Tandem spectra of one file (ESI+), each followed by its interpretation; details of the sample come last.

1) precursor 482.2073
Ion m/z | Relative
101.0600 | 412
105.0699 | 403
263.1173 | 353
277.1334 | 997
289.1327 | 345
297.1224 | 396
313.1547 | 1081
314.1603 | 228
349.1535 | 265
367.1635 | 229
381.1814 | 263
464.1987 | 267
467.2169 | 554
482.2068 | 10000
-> Mass differences fit H2O to 464.1987. Low-mass fragments fit 105.0699 C8H9+, 101.0600 C5H9O2+. It comes off at 24.4 min.

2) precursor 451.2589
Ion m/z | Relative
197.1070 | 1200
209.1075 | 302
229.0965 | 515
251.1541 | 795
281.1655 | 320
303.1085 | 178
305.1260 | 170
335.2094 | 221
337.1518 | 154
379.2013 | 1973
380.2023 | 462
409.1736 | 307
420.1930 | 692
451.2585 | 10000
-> Ranked ion formulas (unconfirmed): C27H35N2O4+ (68% of fragment height). It comes off at 24.4 min.

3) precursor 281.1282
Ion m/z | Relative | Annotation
89.0600 | 136 | 
149.0231 | 1188 | 
150.0265 | 281 | 
238.1082 | 135 | 
249.1016 | 262 | C16H13N2O+ (CH4O lost)
250.1095 | 201 | C16H14N2O+•
251.0815 | 247 | C15H11N2O2+ (C2H6 lost)
252.0880 | 140 | 
253.1335 | 122 | C16H17N2O+ (CO lost)
264.1245 | 115 | 
265.0970 | 1241 | C16H13N2O2+ (CH4 lost)
266.1040 | 1434 | C16H14N2O2+•
267.1085 | 280 | 
281.1282 | 10000 | precursor
-> Tentative composition C17H17N2O2+. (p = 0.56). It comes off at 24.3 min.

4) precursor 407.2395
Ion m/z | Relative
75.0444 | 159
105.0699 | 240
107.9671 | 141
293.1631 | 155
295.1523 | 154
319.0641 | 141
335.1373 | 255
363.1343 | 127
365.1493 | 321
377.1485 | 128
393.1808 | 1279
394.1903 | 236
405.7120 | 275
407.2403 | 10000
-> Low-mass fragments fit 105.0699 C8H9+, 75.0444 C3H7O2+. It comes off at 24.6 min.

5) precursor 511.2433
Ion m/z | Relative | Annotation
174.0915 | 1147 | C11H12NO+
331.1437 | 771 | C21H19N2O2+ (C7H16O5 lost)
341.1497 | 408 | C19H21N2O4+ (C9H14O3 lost)
349.1543 | 1506 | C21H21N2O3+ (C7H14O4 lost)
365.1859 | 598 | C22H25N2O3+ (C6H10O4 lost)
367.1637 | 1018 | C21H23N2O4+ (C7H12O3 lost)
381.1807 | 1857 | C22H25N2O4+ (C6H10O3 lost)
382.1838 | 495 | 
387.1334 | 531 | C20H21NO7+•
395.1960 | 448 | C23H27N2O4+ (C5H8O3 lost)
397.2119 | 773 | C23H29N2O4+ (C5H6O3 lost)
415.1289 | 557 | 
419.1594 | 598 | 
511.2469 | 10000 | precursor
-> Ion C28H35N2O7+, likely [M+H]+ of C28H34N2O7; structure open. (p = 0.75). It comes off at 24.6 min.

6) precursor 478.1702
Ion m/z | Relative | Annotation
149.0233 | 1334 | C8H5O3+
163.0389 | 2471 | C9H7O3+
193.0491 | 802 | C10H9O4+
207.0651 | 10000 | C11H11O4+
208.0685 | 1409 | 
237.0749 | 329 | 
281.1018 | 1526 | C14H17O6+ (C9H11NO4 lost)
282.1046 | 262 | 
373.0914 | 532 | C19H17O8+ (C4H11NO2 lost)
387.1058 | 263 | 
399.1073 | 1516 | C21H19O8+ (C2H9NO2 lost)
400.1098 | 477 | 
429.1178 | 480 | C22H21O9+ (CH7NO lost)
461.1421 | 445 | C23H25O10+ (NH3 lost)
-> Tentative composition C23H28NO10+. (p = 0.77). It comes off at 24.5 min.

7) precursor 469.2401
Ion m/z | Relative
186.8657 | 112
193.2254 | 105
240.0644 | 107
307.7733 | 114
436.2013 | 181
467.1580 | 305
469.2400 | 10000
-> The ion is C22H38NaO9+. Another ion of the same compound would help confirm this. It comes off at 24.6 min.

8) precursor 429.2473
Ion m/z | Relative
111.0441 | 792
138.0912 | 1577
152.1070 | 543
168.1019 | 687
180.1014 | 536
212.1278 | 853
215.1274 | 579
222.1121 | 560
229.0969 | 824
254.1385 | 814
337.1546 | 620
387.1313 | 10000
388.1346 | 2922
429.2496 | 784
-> Tentative composition C22H37O8+. Another ion of the same compound would help confirm this. Some main peaks are unassigned, so the spectrum may be mixed. It comes off at 24.6 min.

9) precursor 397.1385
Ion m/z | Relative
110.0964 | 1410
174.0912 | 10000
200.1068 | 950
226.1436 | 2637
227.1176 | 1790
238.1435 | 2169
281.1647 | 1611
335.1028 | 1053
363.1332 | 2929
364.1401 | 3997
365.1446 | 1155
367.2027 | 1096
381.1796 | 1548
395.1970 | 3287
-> Probably not a sample metabolite as such: calcium adduct ion, CaC15H28NO7Na+. (p = 0.59). It comes off at 24.6 min.

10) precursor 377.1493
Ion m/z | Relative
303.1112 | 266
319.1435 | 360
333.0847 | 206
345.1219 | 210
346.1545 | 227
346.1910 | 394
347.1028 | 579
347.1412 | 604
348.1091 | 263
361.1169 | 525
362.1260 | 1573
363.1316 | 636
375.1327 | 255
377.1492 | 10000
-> Mass differences fit CH4O to 345.1219. It comes off at 24.3 min.

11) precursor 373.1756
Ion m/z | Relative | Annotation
174.0908 | 534 | C11H12NO+ (C9H13NO4 lost)
201.1019 | 476 | C12H13N2O+ (C8H12O4 lost)
217.0964 | 362 | 
229.0969 | 10000 | C13H13N2O2+ (C7H12O3 lost)
230.1004 | 1665 | 
299.1388 | 1725 | C17H19N2O3+ (C3H6O2 lost)
300.1410 | 351 | 
341.1488 | 2004 | C19H21N2O4+ (CH4O lost)
342.1534 | 569 | 
373.1738 | 488 | precursor
-> Ion C20H25N2O5+, likely [M+H]+ of C20H24N2O5; structure open. (p = 0.86). It comes off at 24.4 min.

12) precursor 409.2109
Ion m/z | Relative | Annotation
75.0445 | 181 | C3H7O2+
323.1400 | 227 | C19H19N2O3+ (C5H10O lost)
325.1945 | 168 | 
335.1409 | 253 | C20H19N2O3+ (C4H10O lost)
347.1010 | 170 | 
363.1357 | 240 | 
365.1479 | 939 | C21H21N2O4+ (C3H8 lost)
366.1555 | 268 | C21H22N2O4+•
377.1517 | 210 | 
379.1685 | 250 | 
393.1809 | 1569 | C23H25N2O4+ (CH4 lost)
394.1867 | 709 | 
407.2424 | 402 | 
409.2148 | 10000 | precursor
-> Tentative composition C24H29N2O4+. (p = 0.63). It comes off at 24.5 min.

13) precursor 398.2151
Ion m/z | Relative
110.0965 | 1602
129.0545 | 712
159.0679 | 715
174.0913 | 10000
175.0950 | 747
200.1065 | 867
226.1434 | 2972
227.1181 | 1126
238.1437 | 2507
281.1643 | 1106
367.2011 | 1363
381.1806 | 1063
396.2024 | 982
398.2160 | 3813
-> Ion C23H29N2O4+, likely [M+H]+ of C23H28N2O4; structure open. What was isolated is the M+1 isotope of that ion. (p = 0.82). It comes off at 24.5 min.

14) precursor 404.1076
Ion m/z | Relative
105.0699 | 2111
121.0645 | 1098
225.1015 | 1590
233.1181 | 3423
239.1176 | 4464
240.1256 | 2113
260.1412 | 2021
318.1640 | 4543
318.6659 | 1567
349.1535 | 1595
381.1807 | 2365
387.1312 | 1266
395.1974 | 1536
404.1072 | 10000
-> Low-mass fragments fit 105.0699 C8H9+. It comes off at 24.6 min.

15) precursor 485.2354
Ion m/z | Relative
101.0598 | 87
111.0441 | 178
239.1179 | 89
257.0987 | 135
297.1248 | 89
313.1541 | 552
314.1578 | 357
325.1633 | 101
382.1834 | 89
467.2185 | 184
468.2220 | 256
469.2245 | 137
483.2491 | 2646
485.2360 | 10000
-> The ion is C22H38NaO10+. Another ion of the same compound would help confirm this. It comes off at 24.2 min.

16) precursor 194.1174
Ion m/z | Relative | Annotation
58.0656 | 1492 | C3H8N+ (C8H8O2 lost)
71.9522 | 1145 | 
89.0599 | 2551 | 
107.0493 | 286 | C7H7O+ (C4H9NO lost)
107.9598 | 222 | 
109.9587 | 223 | 
112.9784 | 269 | 
128.0193 | 230 | 
130.9889 | 725 | 
133.0858 | 676 | 
135.0440 | 5283 | C8H7O2+ (C3H9N lost)
136.0473 | 387 | 
192.1743 | 220 | 
194.1174 | 10000 | precursor
-> Tentative composition C11H16NO2+. The call may need more than this one scan. (p = 0.76). It comes off at 24.3 min.

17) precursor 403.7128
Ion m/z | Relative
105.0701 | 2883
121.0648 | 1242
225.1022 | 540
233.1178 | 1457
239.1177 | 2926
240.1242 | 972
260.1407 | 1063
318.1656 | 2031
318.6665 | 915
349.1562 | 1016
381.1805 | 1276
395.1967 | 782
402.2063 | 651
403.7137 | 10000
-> Low-mass fragments fit 105.0701 C8H9+. It comes off at 24.6 min.

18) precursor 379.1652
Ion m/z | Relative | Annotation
303.1131 | 547 | C19H15N2O2+ (C3H8O2 lost)
319.1442 | 1614 | C20H19N2O2+ (C2H4O2 lost)
321.1234 | 367 | C19H17N2O3+ (C3H6O lost)
321.1584 | 387 | C20H21N2O2+ (C2H2O2 lost)
331.1076 | 591 | C20H15N2O3+ (C2H8O lost)
347.1382 | 2424 | C21H19N2O3+ (CH4O lost)
348.1423 | 497 | 
349.1174 | 1057 | C20H17N2O4+ (C2H6 lost)
349.1548 | 2020 | C21H21N2O3+ (CH2O lost)
350.1235 | 450 | 
362.1255 | 582 | 
363.1326 | 1315 | C21H19N2O4+ (CH4 lost)
377.1494 | 2905 | 
379.1652 | 10000 | precursor
-> Ion C22H23N2O4+, likely [M+H]+ of C22H22N2O4; structure open. (p = 0.83). It comes off at 24.4 min.

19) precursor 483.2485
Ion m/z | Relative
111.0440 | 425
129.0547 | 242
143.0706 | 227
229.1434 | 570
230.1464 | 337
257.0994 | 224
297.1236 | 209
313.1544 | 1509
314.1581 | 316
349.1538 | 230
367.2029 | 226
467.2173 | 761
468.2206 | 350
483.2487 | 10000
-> Low-mass fragments fit 143.0706 C7H11O3+. It comes off at 24.2 min.

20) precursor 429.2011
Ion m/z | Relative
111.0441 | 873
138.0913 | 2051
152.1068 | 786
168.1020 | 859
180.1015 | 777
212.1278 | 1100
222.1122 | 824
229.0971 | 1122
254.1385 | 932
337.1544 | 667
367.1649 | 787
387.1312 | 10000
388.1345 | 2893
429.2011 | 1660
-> Ion C23H29N2O6+, likely [M+H]+ of C23H28N2O6; structure open. Some main peaks are unassigned, so the spectrum may be mixed. It comes off at 24.6 min.

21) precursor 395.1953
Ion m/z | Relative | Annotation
174.0911 | 1543 | C11H12NO+
227.1177 | 1158 | C14H15N2O+ (C9H12O3 lost)
251.1173 | 409 | C16H15N2O+ (C7H12O3 lost)
279.1502 | 591 | C18H19N2O+ (C5H8O3 lost)
281.1644 | 1034 | C18H21N2O+ (C5H6O3 lost)
307.1081 | 397 | C18H15N2O3+ (C5H12O lost)
323.1385 | 432 | C19H19N2O3+ (C4H8O lost)
335.1026 | 404 | 
363.1322 | 2332 | 
364.1393 | 1545 | 
380.1729 | 1097 | C22H24N2O4+•
381.1796 | 1725 | C22H25N2O4+ (CH2 lost)
393.1816 | 789 | 
395.1973 | 10000 | precursor
-> Ion C23H27N2O4+, likely [M+H]+ of C23H26N2O4; structure open. (p = 0.83). It comes off at 24.6 min.

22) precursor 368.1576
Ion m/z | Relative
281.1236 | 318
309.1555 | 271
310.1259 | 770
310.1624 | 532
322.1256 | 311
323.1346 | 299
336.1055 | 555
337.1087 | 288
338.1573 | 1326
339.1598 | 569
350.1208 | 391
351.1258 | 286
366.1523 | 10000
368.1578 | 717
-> Likely metal adduct ion. (p = 0.54). It comes off at 24.6 min.

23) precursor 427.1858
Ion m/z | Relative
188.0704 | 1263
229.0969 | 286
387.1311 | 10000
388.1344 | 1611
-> The ion is C23H27N2O6+. Another ion of the same compound would help confirm this. Some main peaks are unassigned, so the spectrum may be mixed. It comes off at 24.5 min.

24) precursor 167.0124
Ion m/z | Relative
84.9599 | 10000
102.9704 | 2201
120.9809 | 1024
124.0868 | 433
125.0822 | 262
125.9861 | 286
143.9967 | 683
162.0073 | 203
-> Likely inorganic or metal-containing ion. (p = 0.80). It comes off at 24.6 min.

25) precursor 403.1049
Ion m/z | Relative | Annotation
93.0701 | 1143 | C7H9+
105.0700 | 7970 | C8H9+
121.0649 | 2941 | C8H9O+
233.1179 | 1844 | C14H17O3+ (C7H3KN2O lost)
239.1179 | 3586 | C15H15N2O+ (C6H5KO3 lost)
240.1246 | 1442 | 
318.1649 | 3347 | 
318.6673 | 1379 | 
349.1571 | 1441 | 
381.1806 | 1312 | 
387.1807 | 956 | 
395.1984 | 1544 | 
401.2314 | 1662 | 
403.1034 | 10000 | precursor
-> Ion C21H20KN2O4+, likely [M+K]+ of C21H20N2O4; structure open. Another ion of the same compound would help confirm this. (p = 0.87). It comes off at 24.7 min.

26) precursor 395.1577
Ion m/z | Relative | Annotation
75.0445 | 962 | C3H7O2+
174.0912 | 3754 | C11H12NO+
212.0935 | 1065 | C13H12N2O+•
227.1176 | 4389 | C14H15N2O+ (C6H9NaO4 lost)
251.1164 | 1116 | C14H16N2NaO+ (C6H8O4 lost)
279.1488 | 1933 | C18H19N2O+ (C2H5NaO4 lost)
281.1643 | 3790 | 
363.1318 | 10000 | C19H20N2NaO4+ (CH4O lost)
364.1379 | 3423 | 
365.1844 | 1124 | 
380.1730 | 2906 | 
381.1802 | 4632 | 
393.1823 | 2912 | 
395.1565 | 3385 | precursor
-> Tentative composition C20H24N2NaO5+. (p = 0.52). It comes off at 24.5 min.

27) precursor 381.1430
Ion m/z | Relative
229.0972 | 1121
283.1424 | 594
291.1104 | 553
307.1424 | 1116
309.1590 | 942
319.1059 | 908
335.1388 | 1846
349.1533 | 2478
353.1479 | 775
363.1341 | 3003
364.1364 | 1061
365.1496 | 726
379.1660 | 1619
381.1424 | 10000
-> Mass differences fit H2O to 363.1341, CO to 353.1479, CH2O2 to 335.1388, C2H2O3 to 307.1424. It comes off at 24.5 min.

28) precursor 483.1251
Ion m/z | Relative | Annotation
101.0597 | 282 | C5H9O2+
115.0101 | 125 | 
136.9531 | 116 | 
144.0814 | 162 | 
151.1989 | 118 | 
163.0393 | 684 | C9H7O3+
207.0650 | 4082 | C11H11O4+
208.0684 | 619 | 
281.1028 | 398 | C14H17O6+
352.0815 | 128 | 
463.2593 | 163 | 
481.1954 | 342 | 
481.2690 | 437 | 
483.1258 | 10000 | precursor
-> Tentative composition C23H24NaO10+. Another ion of the same compound would help confirm this. (p = 0.75). It comes off at 24.6 min.

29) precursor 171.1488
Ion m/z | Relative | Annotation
55.0546 | 395 | C4H7+ (C5H12N2O lost)
59.0496 | 276 | 
72.0447 | 5034 | C3H6NO+ (C6H13N lost)
83.0858 | 1381 | C6H11+ (C3H8N2O lost)
88.0759 | 248 | 
88.9529 | 333 | 
89.0712 | 7515 | C3H9N2O+ (C6H10 lost)
90.0746 | 245 | 
148.9769 | 178 | 
171.1490 | 10000 | precursor
-> Ion C9H19N2O+, likely [M+H]+ of C9H18N2O; structure open. (p = 0.89). It comes off at 24.5 min.
Possible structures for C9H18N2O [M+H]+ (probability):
3-Cyclohexyl-1,1-dimethylurea, CN(C)C(=O)NC1CCCCC1 0.14
something else 0.86

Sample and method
Sample origin: Mitragyna speciosa
Acquired on: Q Exactive Plus
Run details: method: positive mode, Q Exactive Plus; material: leaf; strain: red vein
Data set: Mitragyna speciosa alkaloid fraction from MeOH crude extract
Tags: Natural Product
Repository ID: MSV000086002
